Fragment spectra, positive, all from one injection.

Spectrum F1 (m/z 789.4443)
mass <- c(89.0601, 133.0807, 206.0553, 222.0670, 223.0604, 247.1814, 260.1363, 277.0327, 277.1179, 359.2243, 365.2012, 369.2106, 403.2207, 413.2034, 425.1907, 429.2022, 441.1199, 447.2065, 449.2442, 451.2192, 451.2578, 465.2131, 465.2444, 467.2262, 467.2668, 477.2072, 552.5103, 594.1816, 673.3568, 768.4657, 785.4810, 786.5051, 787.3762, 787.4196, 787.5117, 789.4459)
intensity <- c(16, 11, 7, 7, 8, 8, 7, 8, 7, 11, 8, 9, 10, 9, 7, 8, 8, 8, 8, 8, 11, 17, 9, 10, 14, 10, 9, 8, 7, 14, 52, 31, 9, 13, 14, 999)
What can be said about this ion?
Best ion formula, uncertain: C34H70NaO18+. Another ion of the same compound would help confirm this. Eluted at 3.1 min.

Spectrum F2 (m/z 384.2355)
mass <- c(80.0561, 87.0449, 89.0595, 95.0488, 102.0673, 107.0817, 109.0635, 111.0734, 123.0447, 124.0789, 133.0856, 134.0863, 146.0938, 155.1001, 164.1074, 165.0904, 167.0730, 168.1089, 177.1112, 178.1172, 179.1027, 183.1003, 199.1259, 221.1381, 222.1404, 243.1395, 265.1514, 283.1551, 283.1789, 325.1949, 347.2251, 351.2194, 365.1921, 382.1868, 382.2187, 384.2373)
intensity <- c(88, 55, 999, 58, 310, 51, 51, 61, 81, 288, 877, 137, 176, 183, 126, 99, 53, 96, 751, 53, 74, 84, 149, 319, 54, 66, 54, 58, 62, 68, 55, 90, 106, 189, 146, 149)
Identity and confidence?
Fragments with one fitting formula: 164.1074 C10H14NO+, 133.0856 C6H13O3+, 107.0817 C3H11N2O2+, 95.0488 C6H7O+, 89.0595 C4H9O2+. Possible markers: 133.0856 (polyethylene glycol unit), 89.0595 (polyethylene glycol unit). Eluted at 3.1 min.

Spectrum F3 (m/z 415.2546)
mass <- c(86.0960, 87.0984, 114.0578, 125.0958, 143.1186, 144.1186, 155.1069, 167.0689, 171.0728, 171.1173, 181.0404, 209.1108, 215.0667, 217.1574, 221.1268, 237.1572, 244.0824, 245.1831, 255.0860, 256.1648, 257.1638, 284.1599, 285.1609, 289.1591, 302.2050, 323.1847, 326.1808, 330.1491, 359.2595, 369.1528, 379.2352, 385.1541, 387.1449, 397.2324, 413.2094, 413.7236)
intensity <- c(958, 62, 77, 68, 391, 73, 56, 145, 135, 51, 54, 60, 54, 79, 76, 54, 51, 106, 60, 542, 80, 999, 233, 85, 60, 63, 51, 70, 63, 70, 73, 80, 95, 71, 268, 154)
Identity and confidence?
Ion C19H35N4O6+, likely [M+H]+ of C19H34N4O6; structure open. Eluted at 3.1 min.
Assigned peaks: 284.1599: C13H22N3O4+; 257.1638: C16H21N2O+; 256.1648: C12H22N3O3+; 255.0860: C12H15O6+; 217.1574: C15H21O+; 215.0667: C8H11N2O5+; 171.1173: C13H15+; 167.0689: C7H9N3O2+•; 155.1069: C9H15O2+; 143.1186: C7H15N2O+; 125.0958: C8H13O+; 86.0960: C5H12N+
Candidates for C19H34N4O6 [M+H]+, with the chance of each: CCCCC(NC(=O)C(CC(C)C)NC(=O)C(CCC(N)=O)NC(C)=O)C(=O)O (0.20); none of these (0.80)

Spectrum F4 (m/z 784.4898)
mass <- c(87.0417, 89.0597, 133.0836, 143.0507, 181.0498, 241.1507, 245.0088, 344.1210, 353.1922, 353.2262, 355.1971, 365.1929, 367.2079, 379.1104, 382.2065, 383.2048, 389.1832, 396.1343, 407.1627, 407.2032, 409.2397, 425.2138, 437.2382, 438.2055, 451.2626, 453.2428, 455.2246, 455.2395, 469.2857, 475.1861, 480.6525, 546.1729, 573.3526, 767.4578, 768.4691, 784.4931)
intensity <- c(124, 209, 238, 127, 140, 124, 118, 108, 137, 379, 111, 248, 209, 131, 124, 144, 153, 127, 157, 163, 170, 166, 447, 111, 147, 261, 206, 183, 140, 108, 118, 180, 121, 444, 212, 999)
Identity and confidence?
Best ion formula, uncertain: C34H74NO18+. A better scan would help confirm this. Eluted at 3.1 min.

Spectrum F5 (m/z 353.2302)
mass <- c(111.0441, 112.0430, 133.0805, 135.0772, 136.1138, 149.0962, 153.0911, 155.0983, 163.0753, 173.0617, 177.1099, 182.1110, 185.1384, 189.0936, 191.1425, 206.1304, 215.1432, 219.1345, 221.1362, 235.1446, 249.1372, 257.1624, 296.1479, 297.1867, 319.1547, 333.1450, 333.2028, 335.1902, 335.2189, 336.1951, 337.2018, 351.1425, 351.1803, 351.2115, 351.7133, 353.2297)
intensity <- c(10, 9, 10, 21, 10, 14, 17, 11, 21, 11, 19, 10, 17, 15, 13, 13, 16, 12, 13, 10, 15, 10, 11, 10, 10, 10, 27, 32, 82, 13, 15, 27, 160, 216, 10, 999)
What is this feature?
Best ion formula, uncertain: C20H33O5+. A better scan would help confirm this. Eluted at 3.1 min.

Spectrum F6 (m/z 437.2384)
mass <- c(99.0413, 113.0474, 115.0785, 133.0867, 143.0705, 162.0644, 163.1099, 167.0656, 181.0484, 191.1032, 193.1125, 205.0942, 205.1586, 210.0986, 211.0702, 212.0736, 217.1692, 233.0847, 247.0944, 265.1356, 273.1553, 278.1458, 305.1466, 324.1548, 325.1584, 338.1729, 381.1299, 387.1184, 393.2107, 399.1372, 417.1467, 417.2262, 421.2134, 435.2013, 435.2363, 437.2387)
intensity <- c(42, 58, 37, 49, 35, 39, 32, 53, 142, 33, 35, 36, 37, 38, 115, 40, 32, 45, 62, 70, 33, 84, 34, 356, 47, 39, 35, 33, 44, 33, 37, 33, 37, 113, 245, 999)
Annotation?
Ion C19H34N4NaO6+, likely [M+Na]+ of C19H34N4O6; structure open. Another ion of the same compound would help confirm this. Eluted at 3.1 min.
Assigned peaks: 393.2107: C17H30N4NaO5+; 324.1548: C15H22N3O5+; 305.1466: C14H22N2NaO4+; 278.1458: C12H21N3NaO3+; 273.1553: C11H21N4O4+; 247.0944: C12H16NaO4+; 233.0847: C5H14N4NaO5+; 217.1692: C14H21N2+; 211.0702: C9H11N2O4+; 210.0986: C10H14N2O3+•; 205.1586: C14H21O+; 205.0942: C9H14N2NaO2+; 167.0656: C4H11N2O5+; 162.0644: C6H9N3NaO+; 143.0705: C7H11O3+; 99.0413: C3H8NaO2+

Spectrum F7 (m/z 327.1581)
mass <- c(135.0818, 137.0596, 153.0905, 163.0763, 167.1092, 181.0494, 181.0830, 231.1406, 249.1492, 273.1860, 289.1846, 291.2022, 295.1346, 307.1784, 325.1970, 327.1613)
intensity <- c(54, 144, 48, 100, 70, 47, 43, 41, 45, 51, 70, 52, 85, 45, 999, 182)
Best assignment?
Composition C20H23O4+; not identified further. A better scan would help confirm this. Some main peaks are unassigned, so the spectrum may be mixed. Eluted at 3.1 min.

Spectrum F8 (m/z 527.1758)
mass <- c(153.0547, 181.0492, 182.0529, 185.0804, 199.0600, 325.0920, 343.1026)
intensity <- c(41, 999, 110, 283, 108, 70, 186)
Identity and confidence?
Tentatively COc1cc(C(=O)OCC2OC(Oc3cc(OC)c(OC)c(OC)c3)C(O)C(O)C2O)cc(OC)c1O or a related isomer (C24H30O13, [M+H]+). Class: Tannins. Eluted at 3.1 min.
Assigned peaks: 343.1026: C15H19O9+; 325.0920: C15H17O8+; 199.0600: C9H11O5+; 185.0804: C9H13O4+; 181.0492: C9H9O4+; 153.0547: C8H9O3+
Candidates for C24H30O13 [M+H]+, with the chance of each: COc1cc(C(=O)OCC2OC(Oc3cc(OC)c(OC)c(OC)c3)C(O)C(O)C2O)cc(OC)c1O (0.12); COc1cc(OC)c(OC2OC(COC(=O)c3cc(OC)c(O)c(OC)c3)C(O)C(O)C2O)c(OC)c1 (in silico) (0.04); none of these (0.84)

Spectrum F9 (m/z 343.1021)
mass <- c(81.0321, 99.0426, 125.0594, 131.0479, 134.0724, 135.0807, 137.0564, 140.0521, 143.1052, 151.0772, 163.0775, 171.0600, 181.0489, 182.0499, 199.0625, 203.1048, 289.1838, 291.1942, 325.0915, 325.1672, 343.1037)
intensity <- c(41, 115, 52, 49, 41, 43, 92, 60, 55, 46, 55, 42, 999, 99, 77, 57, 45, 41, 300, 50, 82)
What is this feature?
Ion C15H19O9+, likely [M+H]+ of C15H18O9; structure open. Eluted at 3.1 min.
Assigned peaks: 343.1037: precursor; 325.0915: C15H17O8+; 181.0489: C9H9O4+; 135.0807: C9H11O+; 131.0479: C9H7O+; 125.0594: C7H9O2+

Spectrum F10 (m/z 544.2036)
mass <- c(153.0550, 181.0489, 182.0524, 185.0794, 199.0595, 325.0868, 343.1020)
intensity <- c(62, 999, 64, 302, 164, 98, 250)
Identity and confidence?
Tentatively COc1cc(C(=O)OCC2OC(Oc3cc(OC)c(OC)c(OC)c3)C(O)C(O)C2O)cc(OC)c1O or a related isomer (C24H30O13, [M+NH4]+). Class: Tannins. Eluted at 3.1 min.
Assigned peaks: 343.1020: C15H19O9+; 199.0595: C9H11O5+; 181.0489: C9H9O4+; 153.0550: C8H9O3+
Candidates for C24H30O13 [M+NH4]+, with the chance of each: COc1cc(C(=O)OCC2OC(Oc3cc(OC)c(OC)c(OC)c3)C(O)C(O)C2O)cc(OC)c1O (0.38); none of these (0.62)

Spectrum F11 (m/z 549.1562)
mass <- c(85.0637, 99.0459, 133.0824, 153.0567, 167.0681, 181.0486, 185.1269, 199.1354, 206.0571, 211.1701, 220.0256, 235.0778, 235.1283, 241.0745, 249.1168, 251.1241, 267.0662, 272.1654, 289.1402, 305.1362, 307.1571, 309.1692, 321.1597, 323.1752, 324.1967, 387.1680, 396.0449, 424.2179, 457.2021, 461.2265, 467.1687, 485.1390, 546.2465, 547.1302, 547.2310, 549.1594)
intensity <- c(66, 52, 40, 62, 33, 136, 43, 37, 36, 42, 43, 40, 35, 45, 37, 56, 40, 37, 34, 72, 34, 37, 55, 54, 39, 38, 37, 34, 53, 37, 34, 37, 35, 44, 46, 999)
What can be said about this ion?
Best ion formula, uncertain: C24H30NaO13+. Another ion of the same compound would help confirm this. Eluted at 3.1 min.

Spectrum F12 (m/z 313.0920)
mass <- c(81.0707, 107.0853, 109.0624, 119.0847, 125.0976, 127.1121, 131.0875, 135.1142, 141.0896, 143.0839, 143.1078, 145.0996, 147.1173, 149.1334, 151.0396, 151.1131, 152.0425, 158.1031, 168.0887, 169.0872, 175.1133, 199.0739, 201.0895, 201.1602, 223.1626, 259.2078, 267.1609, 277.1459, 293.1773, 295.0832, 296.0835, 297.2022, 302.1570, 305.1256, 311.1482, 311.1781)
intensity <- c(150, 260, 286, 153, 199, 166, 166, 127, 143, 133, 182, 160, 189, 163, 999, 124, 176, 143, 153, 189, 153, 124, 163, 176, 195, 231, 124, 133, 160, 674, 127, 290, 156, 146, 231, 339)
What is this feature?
Best ion formula, uncertain: C14H17O8+. A better scan would help confirm this. Some main peaks are unassigned, so the spectrum may be mixed. Eluted at 3.2 min.

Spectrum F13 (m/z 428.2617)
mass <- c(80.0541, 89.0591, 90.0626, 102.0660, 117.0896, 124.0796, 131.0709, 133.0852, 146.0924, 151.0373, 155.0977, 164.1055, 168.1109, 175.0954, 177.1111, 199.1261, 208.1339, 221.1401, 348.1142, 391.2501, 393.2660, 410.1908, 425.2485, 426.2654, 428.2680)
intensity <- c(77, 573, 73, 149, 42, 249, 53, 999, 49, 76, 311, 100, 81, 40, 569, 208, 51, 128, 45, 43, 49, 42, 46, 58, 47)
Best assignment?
Fragments with one fitting formula: 102.0660 C3H8N3O+, 89.0591 C4H9O2+. Possible markers: 89.0591 (polyethylene glycol unit). Eluted at 3.2 min.

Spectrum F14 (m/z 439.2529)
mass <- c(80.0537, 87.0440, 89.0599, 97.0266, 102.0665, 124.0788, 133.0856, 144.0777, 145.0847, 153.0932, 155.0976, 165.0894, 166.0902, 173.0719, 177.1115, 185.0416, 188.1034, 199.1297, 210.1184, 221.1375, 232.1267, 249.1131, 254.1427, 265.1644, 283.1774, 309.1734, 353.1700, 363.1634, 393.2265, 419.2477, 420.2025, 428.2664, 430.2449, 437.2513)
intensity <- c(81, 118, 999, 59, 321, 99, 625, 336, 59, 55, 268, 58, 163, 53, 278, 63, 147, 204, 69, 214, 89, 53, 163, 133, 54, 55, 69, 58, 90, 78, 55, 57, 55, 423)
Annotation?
Fragments with one fitting formula: 133.0856 C6H13O3+, 89.0599 C4H9O2+, 87.0440 C4H7O2+. Possible markers: 133.0856 (polyethylene glycol unit), 89.0599 (polyethylene glycol unit). Eluted at 3.2 min.

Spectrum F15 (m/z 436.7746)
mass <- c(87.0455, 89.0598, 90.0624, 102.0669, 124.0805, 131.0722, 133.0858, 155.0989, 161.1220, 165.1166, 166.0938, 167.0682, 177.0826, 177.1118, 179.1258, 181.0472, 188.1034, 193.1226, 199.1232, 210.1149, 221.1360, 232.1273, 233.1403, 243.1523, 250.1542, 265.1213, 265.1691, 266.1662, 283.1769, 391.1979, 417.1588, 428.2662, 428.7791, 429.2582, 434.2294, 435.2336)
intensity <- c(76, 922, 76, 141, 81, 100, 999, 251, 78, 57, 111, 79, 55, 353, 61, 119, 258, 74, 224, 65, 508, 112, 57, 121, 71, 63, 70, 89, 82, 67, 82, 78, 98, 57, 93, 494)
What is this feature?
Fragments with one fitting formula: 133.0858 C6H13O3+, 89.0598 C4H9O2+. Possible markers: 133.0858 (polyethylene glycol unit), 89.0598 (polyethylene glycol unit). Eluted at 3.2 min.

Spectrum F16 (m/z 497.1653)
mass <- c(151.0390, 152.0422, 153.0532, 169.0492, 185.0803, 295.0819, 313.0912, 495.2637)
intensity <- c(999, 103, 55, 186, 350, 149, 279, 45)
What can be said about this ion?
Tentatively COc1cc(C(=O)OCC2OC(Oc3cc(OC)c(OC)c(OC)c3)C(O)C(O)C2O)ccc1O or a related isomer (C23H28O12, [M+H]+). Class: Tannins. Eluted at 3.2 min.
Assigned peaks: 313.0912: C14H17O8+; 295.0819: C14H15O7+; 185.0803: C9H13O4+; 169.0492: C8H9O4+; 151.0390: C8H7O3+
Candidates for C23H28O12 [M+H]+, with the chance of each: COc1cc(C(=O)OCC2OC(Oc3cc(OC)c(OC)c(OC)c3)C(O)C(O)C2O)ccc1O (0.52); none of these (0.48)
